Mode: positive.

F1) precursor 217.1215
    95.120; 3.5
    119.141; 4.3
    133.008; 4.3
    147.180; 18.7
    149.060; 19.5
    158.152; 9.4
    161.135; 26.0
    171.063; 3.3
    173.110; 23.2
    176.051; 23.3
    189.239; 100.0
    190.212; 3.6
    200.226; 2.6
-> Ion formula probably C14H17O2+. A better scan would help confirm this. Much of the strong signal is not assigned to this ion. Eluted at 519 s.

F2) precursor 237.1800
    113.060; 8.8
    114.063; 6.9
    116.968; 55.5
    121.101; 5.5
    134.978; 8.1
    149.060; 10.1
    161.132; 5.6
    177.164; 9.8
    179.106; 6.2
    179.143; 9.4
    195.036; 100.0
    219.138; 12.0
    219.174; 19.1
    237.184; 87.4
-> Not annotated. Eluted at 444 s.

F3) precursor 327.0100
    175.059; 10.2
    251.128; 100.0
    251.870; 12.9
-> Ion formula probably C9H19Cl3O4P+. A better scan would help confirm this. Much of the strong signal is not assigned to this ion. Eluted at 502 s.

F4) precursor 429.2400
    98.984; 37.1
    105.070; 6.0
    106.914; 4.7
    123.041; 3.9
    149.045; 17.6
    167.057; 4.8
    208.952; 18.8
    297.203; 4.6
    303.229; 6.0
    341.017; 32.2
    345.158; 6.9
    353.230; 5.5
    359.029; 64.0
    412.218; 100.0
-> Likely siloxane background ion. Estimated probability 0.95. Eluted at 556 s.

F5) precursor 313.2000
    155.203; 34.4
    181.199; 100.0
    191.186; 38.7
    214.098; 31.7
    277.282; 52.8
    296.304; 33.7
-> Ion formula probably C17H29O5+. A better scan would help confirm this. Much of the strong signal is not assigned to this ion. Eluted at 431 s.

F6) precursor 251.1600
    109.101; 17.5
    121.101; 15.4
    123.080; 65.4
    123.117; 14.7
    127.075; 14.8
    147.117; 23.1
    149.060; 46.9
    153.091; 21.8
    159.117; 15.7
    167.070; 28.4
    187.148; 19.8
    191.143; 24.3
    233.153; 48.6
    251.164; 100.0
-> By mass alone: 123.117 C9H15+, 109.101 C8H13+. Eluted at 445 s.

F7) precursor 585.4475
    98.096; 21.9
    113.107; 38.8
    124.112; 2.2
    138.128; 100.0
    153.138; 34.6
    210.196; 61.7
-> By mass alone: 153.138 C9H17N2+, 138.128 C9H16N+, 113.107 C6H13N2+, 98.096 C6H12N+. Eluted at 466 s.

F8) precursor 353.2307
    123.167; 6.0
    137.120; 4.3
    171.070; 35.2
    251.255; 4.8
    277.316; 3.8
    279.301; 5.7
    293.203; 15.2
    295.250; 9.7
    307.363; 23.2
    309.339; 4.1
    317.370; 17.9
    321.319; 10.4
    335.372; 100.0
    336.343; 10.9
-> Ion formula probably C20H33O5+. A better scan would help confirm this. Much of the strong signal is not assigned to this ion. Eluted at 556 s.

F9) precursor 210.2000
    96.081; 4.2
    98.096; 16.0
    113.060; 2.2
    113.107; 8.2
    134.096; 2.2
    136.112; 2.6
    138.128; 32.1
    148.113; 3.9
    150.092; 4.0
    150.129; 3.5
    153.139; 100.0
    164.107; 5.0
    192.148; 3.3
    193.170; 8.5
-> Unknown. Eluted at 435 s.

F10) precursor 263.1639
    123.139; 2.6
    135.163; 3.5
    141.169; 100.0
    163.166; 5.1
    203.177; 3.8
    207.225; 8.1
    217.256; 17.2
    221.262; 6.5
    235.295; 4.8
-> Ion formula C16H23O3+; adduct and structure open. A better scan would help confirm this. Much of the strong signal is not assigned to this ion. Eluted at 562 s.

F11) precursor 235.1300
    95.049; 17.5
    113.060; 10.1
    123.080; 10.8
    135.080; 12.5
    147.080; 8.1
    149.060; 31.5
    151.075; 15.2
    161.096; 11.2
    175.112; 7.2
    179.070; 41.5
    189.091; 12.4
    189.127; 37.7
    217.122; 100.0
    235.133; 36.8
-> Likely formula C14H18O3 ([M+H]+, ion C14H19O3+). Estimated probability 0.83. Eluted at 514 s.
Annotated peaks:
  235.133: C14H19O3+ (precursor)
  217.122: C14H17O2+ (loss of H2O)
  189.127: C13H17O+ (loss of CH2O2)
  189.091: C12H13O2+ (loss of C2H6O)
  179.070: C10H11O3+ (loss of C4H8)
  175.112: C12H15O+ (loss of C2H4O2)
  161.096: C11H13O+ (loss of C3H6O2)
  151.075: C9H11O2+ (loss of C5H8O)
  149.060: C9H9O2+ (loss of C5H10O)
  147.080: C10H11O+ (loss of C4H8O2)
  135.080: C9H11O+ (loss of C5H8O2)
  123.080: C8H11O+ (loss of C6H8O2)
  113.060: C6H9O2+ (loss of C8H10O)
  95.049: C6H7O+ (loss of C8H12O2)

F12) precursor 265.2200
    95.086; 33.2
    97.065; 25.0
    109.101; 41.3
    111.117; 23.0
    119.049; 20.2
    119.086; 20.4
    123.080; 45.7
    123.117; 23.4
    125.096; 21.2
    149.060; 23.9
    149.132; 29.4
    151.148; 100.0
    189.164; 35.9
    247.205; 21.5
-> No confident match or formula. Eluted at 553 s.

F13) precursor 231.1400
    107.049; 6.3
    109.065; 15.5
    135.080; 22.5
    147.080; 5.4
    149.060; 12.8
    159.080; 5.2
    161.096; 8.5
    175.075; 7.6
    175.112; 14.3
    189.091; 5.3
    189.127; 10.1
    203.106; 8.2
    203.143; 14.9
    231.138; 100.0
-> Likely formula C15H18O2 ([M+H]+, ion C15H19O2+). Estimated probability 0.74. Eluted at 436 s.
Annotated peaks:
  231.138: C15H19O2+ (precursor)
  203.143: C14H19O+ (loss of CO)
  203.106: C13H15O2+ (loss of C2H4)
  189.127: C13H17O+ (loss of C2H2O)
  189.091: C12H13O2+ (loss of C3H6)
  175.112: C12H15O+ (loss of C3H4O)
  175.075: C11H11O2+ (loss of C4H8)
  161.096: C11H13O+ (loss of C4H6O)
  159.080: C11H11O+ (loss of C4H8O)
  149.060: C9H9O2+ (loss of C6H10)
  147.080: C10H11O+ (loss of C5H8O)
  135.080: C9H11O+ (loss of C6H8O)
  109.065: C7H9O+ (loss of C8H10O)
  107.049: C7H7O+ (loss of C8H12O)

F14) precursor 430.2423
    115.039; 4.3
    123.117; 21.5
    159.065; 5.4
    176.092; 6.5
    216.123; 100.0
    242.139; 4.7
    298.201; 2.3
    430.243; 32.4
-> Likely COC(=O)CCC(=O)OCCN1C(C)(C)CC(OC(=O)CCC(=O)OC)CC1(C)C (C21H35NO8, [M+H]+). Likely class: Carboxylic acids and derivatives. Estimated probability 0.77. Eluted at 503 s.
Possible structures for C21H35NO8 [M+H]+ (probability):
  COC(=O)CCC(=O)OCCN1C(C)(C)CC(OC(=O)CCC(=O)OC)CC1(C)C, p=77%
  not listed, p=23%
Annotated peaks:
  430.243: C21H36NO8+ (precursor)
  242.139: C12H20NO4+ (loss of C9H16O4)
  216.123: C10H18NO4+
  176.092: C7H14NO4+
  159.065: C7H11O4+
  123.117: C9H15+
  115.039: C5H7O3+

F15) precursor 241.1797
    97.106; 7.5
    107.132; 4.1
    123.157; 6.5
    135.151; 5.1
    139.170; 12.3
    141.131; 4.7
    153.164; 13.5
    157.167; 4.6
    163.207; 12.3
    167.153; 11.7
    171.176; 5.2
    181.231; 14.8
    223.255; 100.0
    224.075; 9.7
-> Ion formula C14H25O3+; adduct and structure open. A better scan would help confirm this. Much of the strong signal is not assigned to this ion. Eluted at 543 s.

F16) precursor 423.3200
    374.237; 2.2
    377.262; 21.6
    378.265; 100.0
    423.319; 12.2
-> Mass differences fit C2H7N to 378.265. Candidate ion formulas, none certain: C24H43N2O4+, score 0.16. Eluted at 526 s.

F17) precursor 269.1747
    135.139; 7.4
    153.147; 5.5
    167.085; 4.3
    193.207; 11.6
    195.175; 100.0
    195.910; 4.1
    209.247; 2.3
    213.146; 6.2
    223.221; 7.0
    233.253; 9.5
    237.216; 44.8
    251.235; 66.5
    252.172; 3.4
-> Ion formula C15H25O4+; adduct and structure open. A better scan would help confirm this. Much of the strong signal is not assigned to this ion. Eluted at 546 s.

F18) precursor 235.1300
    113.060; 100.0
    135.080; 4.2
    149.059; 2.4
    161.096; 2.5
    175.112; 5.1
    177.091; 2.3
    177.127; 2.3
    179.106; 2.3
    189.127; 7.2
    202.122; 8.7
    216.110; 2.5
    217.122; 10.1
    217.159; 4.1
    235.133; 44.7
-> Ion formula probably C14H19O3+. Estimated probability 0.84. Eluted at 425 s.
Annotated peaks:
  235.133: C14H19O3+ (precursor)
  217.122: C14H17O2+ (loss of H2O)
  189.127: C13H17O+ (loss of CH2O2)
  175.112: C12H15O+ (loss of C2H4O2)
  135.080: C9H11O+ (loss of C5H8O2)
  113.060: C6H9O2+ (loss of C8H10O)

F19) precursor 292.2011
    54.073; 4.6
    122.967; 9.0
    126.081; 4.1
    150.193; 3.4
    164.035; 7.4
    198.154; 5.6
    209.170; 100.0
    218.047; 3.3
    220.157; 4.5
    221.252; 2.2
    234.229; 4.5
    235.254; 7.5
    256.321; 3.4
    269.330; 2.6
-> Ion formula C16H26N3O2+; adduct and structure open. A better scan would help confirm this. Eluted at 469 s.

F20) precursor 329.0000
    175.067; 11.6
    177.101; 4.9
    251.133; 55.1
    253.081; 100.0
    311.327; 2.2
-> Ion formula C10H14KN2O4S2+; adduct and structure open. A better scan would help confirm this. Much of the strong signal is not assigned to this ion. Eluted at 503 s.

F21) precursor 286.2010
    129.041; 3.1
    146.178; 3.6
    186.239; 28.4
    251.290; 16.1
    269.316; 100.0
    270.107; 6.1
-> Ion formula C15H28NO4+; adduct and structure open. A better scan would help confirm this. Much of the strong signal is not assigned to this ion. Eluted at 547 s.

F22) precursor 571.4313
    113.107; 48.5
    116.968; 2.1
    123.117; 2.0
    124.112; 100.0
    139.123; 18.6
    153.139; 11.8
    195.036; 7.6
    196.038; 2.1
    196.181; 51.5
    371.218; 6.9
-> By mass alone: 153.139 C9H17N2+, 139.123 C8H15N2+, 124.112 C8H14N+, 113.107 C6H13N2+. Candidate ion formulas, none certain: C31H59N2O7+, score 0.30. Eluted at 475 s.

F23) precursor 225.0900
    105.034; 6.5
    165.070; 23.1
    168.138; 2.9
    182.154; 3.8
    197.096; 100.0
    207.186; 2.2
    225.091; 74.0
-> Tentatively methyl 2-hydroxy-2,2-diphenylacetate, COC(=O)C(O)(c1ccccc1)c1ccccc1 (C15H14O3, [M+H-H2O]+). Estimated probability 0.68. Eluted at 557 s.
Possible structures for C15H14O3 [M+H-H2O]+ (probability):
  methyl 2-hydroxy-2,2-diphenylacetate, COC(=O)C(O)(c1ccccc1)c1ccccc1, p=68%
  not listed, p=32%
Annotated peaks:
  225.091: C15H13O2+ (precursor)
  197.096: C14H13O+ (loss of CO)
  165.070: C13H9+ (loss of C2H4O2)
  105.034: C7H5O+ (loss of C8H8O)

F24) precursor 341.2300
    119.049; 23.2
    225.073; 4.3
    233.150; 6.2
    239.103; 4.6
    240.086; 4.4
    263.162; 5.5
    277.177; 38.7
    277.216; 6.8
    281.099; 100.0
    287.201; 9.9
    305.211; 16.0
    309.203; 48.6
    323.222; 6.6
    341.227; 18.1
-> Mass differences fit CH4O to 309.203, 2 H2O to 305.211. Eluted at 445 s.

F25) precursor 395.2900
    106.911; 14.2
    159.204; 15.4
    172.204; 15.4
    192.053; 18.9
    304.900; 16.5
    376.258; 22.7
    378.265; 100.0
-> Ion formula probably C22H39N2O4+. A better scan would help confirm this. Eluted at 474 s.

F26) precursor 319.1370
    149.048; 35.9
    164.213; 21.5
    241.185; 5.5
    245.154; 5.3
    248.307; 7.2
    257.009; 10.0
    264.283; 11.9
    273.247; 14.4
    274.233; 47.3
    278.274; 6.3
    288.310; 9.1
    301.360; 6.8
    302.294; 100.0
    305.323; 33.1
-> Ion formula probably C14H23O8+. A better scan would help confirm this. Much of the strong signal is not assigned to this ion. Eluted at 424 s.

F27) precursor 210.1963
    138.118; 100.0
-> Ion formula C12H24N3+; adduct and structure open. A better scan would help confirm this. Much of the strong signal is not assigned to this ion. Eluted at 550 s.

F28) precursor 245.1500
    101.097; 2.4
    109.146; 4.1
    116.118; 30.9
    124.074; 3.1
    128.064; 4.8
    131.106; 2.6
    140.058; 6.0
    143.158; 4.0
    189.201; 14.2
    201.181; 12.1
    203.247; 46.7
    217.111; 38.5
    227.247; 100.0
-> Ion formula probably C11H21N2O4+. A better scan would help confirm this. Much of the strong signal is not assigned to this ion. Eluted at 428 s.

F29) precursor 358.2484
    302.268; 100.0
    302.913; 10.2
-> Ion formula C21H32N3O2+; adduct and structure open. A better scan would help confirm this. Much of the strong signal is not assigned to this ion. Eluted at 478 s.

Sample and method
Organism: Homo sapiens
Mass spectrometer: LTQ Orbitrap Velos
This injection: time: 48 h; material: primary human airway epithelial cells; treatment: mock infection; method: lipidomics LC-MS/MS positive mode, HSS T3 column, LTQ Orbitrap Velos
Dataset: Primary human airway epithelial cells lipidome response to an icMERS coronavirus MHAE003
